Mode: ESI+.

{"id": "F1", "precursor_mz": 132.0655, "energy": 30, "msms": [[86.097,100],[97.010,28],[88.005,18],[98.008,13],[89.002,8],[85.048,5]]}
Tentative composition C5H10NO3+. Much of the strong signal is not assigned to this ion. The spectrum may be mixed. Retention 666 s.

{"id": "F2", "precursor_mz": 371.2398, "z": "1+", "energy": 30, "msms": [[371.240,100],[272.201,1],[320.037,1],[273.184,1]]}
Ion formula C18H36NaO6+; adduct and structure open. Another ion of the same compound would help confirm this. Retention 668 s.

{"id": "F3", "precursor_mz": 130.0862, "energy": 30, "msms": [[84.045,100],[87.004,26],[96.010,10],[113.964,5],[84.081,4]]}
Losses from the precursor: C2H6O to 84.045. Ion C6H12NO2+, likely [M+H]+ of C6H11NO2; structure open. Confidence 0.82. The spectrum may be mixed. Retention 669 s.

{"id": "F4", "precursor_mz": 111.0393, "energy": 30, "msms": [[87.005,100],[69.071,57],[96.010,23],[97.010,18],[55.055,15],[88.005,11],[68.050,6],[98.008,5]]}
Formula: undetermined. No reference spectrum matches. The spectrum may be mixed. Retention 669 s.

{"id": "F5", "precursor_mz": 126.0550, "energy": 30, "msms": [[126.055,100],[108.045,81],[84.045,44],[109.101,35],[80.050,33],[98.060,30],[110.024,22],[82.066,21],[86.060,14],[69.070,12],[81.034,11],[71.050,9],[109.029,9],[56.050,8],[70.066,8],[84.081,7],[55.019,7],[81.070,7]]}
Losses from the precursor: H2O to 108.045, CO to 98.060, C2H2O to 84.045, CH2O2 to 80.050. Ion C6H8NO2+, likely [M+H]+ of C6H7NO2; structure open. Confidence 0.79. Retention 669 s.

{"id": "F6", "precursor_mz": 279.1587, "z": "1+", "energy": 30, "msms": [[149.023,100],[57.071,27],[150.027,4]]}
Fragment formulas: 149.023 C8H5O3+, 57.071 C4H9+. Tentatively Dibutyl phthalate, CCCCOC(=O)c1ccccc1C(=O)OCCCC or a related isomer (C16H22O4, [M+H]+). Likely class: Benzene and substituted derivatives. Confidence 0.55. Retention 670 s.
Possible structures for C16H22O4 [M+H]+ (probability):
  Dibutyl phthalate, CCCCOC(=O)c1ccccc1C(=O)OCCCC, p=0.55
  Diisobutyl phthalate, CC(C)COC(=O)c1ccccc1C(=O)OCC(C)C, p=0.11
  not listed, p=0.34

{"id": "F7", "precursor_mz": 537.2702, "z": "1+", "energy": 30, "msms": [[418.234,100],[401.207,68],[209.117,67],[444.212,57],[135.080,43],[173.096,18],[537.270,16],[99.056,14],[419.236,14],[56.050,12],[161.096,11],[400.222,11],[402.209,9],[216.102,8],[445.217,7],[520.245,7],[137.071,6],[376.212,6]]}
By mass alone: 137.071 C7H9N2O+, 135.080 C9H11O+, 99.056 C4H7N2O+. Candidate ion formulas, none certain: C30H38FN4O2S+, score 0.10. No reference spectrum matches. Retention 670 s.

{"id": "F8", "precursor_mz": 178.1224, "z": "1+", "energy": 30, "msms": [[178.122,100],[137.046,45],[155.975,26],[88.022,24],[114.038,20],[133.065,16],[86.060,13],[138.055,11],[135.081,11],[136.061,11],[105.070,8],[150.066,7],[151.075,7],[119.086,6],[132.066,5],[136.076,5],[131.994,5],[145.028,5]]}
Losses from the precursor: C3H6 to 136.076, C2H7N to 133.065. Ion formula C11H16NO+; adduct and structure open. A better scan would help confirm this. Retention 670 s.

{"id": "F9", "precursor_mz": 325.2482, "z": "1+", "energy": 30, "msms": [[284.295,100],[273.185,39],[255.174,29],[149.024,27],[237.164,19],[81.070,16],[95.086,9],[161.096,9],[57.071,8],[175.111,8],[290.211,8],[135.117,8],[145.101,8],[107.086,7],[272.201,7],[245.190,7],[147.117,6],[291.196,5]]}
Tentative composition C18H33N2O3+. The call may need more than this one scan. Much of the strong signal is not assigned to this ion. Retention 670 s.

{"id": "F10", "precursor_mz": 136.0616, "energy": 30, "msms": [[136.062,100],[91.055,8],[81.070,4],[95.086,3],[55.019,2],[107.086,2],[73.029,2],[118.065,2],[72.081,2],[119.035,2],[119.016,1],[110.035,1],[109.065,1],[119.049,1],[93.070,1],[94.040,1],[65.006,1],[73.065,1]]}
Losses from the precursor: NH3 to 119.035. Tentative composition C5H6N5+. Retention 671 s.

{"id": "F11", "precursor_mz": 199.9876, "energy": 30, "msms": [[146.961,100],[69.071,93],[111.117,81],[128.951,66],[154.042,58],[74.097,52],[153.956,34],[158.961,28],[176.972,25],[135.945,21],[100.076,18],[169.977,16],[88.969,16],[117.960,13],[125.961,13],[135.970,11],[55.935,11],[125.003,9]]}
Likely iron adduct ion: FeC5H8N2O3+. Confidence 0.96. The spectrum may be mixed. Retention 671 s.

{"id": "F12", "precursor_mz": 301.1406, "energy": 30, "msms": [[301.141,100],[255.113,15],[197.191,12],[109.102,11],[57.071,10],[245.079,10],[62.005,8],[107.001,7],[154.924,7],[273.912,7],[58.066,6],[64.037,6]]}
Losses from the precursor: C4H8 to 245.079. Tentative composition C16H22NaO4+. Retention 671 s.

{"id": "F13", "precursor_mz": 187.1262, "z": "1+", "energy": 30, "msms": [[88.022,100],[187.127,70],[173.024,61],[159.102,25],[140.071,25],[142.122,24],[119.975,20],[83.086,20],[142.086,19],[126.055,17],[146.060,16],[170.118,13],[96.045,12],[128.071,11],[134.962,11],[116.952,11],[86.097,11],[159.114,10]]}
Tentative composition C9H19N2S+. The call may need more than this one scan. Retention 672 s.

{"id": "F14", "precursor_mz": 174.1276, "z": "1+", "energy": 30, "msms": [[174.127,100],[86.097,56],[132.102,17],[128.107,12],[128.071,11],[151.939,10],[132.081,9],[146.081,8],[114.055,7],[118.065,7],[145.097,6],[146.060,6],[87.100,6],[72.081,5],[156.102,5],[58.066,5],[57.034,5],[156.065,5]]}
Fragment formulas: 132.081 C9H10N+, 86.097 C5H12N+. Tentative composition C12H16N+. The spectrum may be mixed. Retention 672 s.

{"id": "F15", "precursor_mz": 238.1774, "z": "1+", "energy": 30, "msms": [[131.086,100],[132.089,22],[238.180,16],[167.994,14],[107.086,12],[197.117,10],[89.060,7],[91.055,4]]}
Ion formula C12H25NNaO2+; adduct and structure open. Another ion of the same compound would help confirm this. Much of the strong signal is not assigned to this ion. Retention 672 s.

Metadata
Organism or sample type: Mus musculus
MS platform: Thermo Q Exactive Orbitrap
Study design: Mice underwent unilateral renal ischemia-reperfusion (UIR) or sham surgery, then received FG4592 or vehicle daily for 18 days. Kidney metabolomes at day 21 were compared to study the AKI to CKD transition and the effect of FG4592.
Run details: treatment: sham surgery; material: kidney; strain: C57BL/6; method: positive mode; time: day 21 after surgery
Study: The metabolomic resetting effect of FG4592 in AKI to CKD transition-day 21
